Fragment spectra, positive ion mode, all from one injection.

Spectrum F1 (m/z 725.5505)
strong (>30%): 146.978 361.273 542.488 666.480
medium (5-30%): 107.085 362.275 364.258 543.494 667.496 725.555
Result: Small ions: 107.085 C8H11+. No confident formula. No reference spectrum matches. RT 507 s.

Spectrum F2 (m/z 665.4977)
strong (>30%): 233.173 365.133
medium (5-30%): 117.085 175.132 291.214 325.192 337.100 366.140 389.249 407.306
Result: No confident formula. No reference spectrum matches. RT 519 s.

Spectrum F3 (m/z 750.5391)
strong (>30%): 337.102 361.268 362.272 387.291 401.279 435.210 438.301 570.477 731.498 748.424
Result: Tentative composition C43H77NO7P+. This scan alone may not settle the call. RT 520 s.

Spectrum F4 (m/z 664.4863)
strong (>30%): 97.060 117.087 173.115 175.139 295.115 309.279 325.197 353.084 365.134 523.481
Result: Tentative composition C35H71NO8P+. This scan alone may not settle the call. RT 529 s.

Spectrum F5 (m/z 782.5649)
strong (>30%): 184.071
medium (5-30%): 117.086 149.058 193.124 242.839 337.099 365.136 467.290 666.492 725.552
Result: Tentative composition C44H81NO8P+. RT 530 s.

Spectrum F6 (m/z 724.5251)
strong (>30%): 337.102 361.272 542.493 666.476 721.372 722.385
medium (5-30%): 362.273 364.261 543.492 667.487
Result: Tentative composition C41H75NO7P+. RT 535 s.

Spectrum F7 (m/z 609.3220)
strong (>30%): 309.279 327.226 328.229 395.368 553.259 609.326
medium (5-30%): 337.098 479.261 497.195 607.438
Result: Losses from the precursor: C4H8 to 553.259. No confident formula. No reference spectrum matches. RT 538 s.

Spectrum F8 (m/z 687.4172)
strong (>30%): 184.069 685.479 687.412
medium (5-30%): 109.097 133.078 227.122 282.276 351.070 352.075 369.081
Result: No confident formula. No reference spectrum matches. RT 543 s.

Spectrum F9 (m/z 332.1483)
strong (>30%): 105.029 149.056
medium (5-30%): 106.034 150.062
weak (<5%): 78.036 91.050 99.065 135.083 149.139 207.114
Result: The ion is C18H22NO5+. This scan alone may not settle the call. Some main peaks are unassigned, so the spectrum may be mixed. RT 555 s.

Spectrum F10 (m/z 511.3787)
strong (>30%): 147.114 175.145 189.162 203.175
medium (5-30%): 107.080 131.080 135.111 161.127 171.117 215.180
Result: Tentative composition C33H51O4+. This scan alone may not settle the call. Some main peaks are unassigned, so the spectrum may be mixed. RT 556 s.

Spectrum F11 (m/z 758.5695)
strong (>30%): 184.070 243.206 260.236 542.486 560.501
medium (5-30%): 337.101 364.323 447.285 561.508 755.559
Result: Tentative composition C42H81NO8P+. RT 560 s.

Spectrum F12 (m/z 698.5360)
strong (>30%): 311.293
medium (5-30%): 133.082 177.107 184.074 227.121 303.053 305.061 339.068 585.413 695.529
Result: Tentative composition C36H76NO11+. This scan alone may not settle the call. RT 562 s.

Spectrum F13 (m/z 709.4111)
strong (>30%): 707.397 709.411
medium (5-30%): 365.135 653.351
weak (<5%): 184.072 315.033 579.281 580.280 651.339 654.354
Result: Losses from the precursor: C4H8 to 653.351. Formula candidates: C36H62NaO12+ 0.12. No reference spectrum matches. RT 580 s.

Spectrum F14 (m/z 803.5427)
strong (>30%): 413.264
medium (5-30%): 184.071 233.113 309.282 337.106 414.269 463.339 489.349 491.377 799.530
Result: Tentative composition C48H76NaO8+. RT 585 s.
Peak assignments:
184.071 = C9H12O4+•
233.113 = C12H18NaO3+
337.106 = C20H17O5+
413.264 = C24H38NaO4+

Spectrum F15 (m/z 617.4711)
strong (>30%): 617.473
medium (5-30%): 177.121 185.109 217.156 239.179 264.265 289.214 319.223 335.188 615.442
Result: Tentative composition C36H66NaO6+. This scan alone may not settle the call. RT 590 s.

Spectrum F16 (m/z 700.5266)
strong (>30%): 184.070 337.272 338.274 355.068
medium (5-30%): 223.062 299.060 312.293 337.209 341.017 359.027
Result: Likely the lipid PA O-36:4 (C39H71O7P, [M+NH4]+). RT 599 s.

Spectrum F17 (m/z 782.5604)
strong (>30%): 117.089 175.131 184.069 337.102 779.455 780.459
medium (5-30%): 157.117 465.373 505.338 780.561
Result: Tentative composition C42H82NNaO8P+. This scan alone may not settle the call. RT 599 s.

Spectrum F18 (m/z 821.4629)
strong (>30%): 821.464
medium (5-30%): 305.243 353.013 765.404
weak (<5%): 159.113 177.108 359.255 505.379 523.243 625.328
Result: Tentative composition C42H70NaO14+. This scan alone may not settle the call. RT 603 s.

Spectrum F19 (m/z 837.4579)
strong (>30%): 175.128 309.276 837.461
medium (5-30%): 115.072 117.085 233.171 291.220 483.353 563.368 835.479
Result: No confident formula. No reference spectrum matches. RT 604 s.

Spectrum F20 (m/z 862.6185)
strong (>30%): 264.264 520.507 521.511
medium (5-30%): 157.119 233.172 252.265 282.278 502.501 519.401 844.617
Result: Likely the lipid Hex2Cer 34:1;O2 (C46H87NO13, [M+H]+). RT 623 s.

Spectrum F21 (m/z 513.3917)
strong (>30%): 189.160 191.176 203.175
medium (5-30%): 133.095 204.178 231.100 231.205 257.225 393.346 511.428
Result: The ion is C33H53O4+. Some main peaks are unassigned, so the spectrum may be mixed. RT 628 s.

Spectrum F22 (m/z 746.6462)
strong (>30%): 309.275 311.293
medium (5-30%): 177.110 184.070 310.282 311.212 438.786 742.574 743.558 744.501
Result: No confident formula. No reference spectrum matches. RT 630 s.

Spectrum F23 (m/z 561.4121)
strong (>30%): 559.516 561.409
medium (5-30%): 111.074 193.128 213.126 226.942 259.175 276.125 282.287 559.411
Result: No confident formula. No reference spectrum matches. RT 631 s.

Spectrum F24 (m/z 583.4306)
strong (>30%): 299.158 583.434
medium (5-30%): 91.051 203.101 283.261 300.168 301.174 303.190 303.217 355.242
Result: Tentative composition C37H59O5+. This scan alone may not settle the call. Some main peaks are unassigned, so the spectrum may be mixed. RT 649 s.

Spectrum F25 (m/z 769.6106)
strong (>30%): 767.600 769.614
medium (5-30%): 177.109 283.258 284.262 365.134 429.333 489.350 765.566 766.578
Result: Tentative composition C43H86NaO9+. Another ion of the same compound would help confirm this. RT 649 s.

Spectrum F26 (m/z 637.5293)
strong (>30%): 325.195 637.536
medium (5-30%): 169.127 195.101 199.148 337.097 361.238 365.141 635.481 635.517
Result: No confident formula. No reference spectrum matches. RT 652 s.

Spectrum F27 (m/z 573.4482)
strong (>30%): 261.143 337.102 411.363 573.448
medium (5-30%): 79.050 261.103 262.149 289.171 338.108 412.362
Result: The ion is C36H61O5+. This scan alone may not settle the call. Some main peaks are unassigned, so the spectrum may be mixed. RT 667 s.

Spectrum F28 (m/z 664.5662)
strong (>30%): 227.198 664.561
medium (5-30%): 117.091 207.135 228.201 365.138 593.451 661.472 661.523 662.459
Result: Small ions: 117.091 C6H13O2+. No confident formula. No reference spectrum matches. RT 669 s.

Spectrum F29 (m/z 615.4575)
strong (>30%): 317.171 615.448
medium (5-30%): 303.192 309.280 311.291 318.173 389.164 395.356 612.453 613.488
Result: Tentative composition C36H64NaO6+. RT 673 s.
Peak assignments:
303.192 = C17H28NaO3+
309.280 = C20H37O2+
317.171 = C17H26NaO4+

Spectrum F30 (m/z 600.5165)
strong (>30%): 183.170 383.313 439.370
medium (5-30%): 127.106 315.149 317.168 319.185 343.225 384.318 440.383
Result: Tentative composition C35H70NO6+. RT 674 s.

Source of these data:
Sample origin: Homo sapiens
Mass spectrometer: maXis
Study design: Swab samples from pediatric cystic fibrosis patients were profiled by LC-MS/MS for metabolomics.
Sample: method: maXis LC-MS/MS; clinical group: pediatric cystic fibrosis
Dataset: Pediatric CF samples
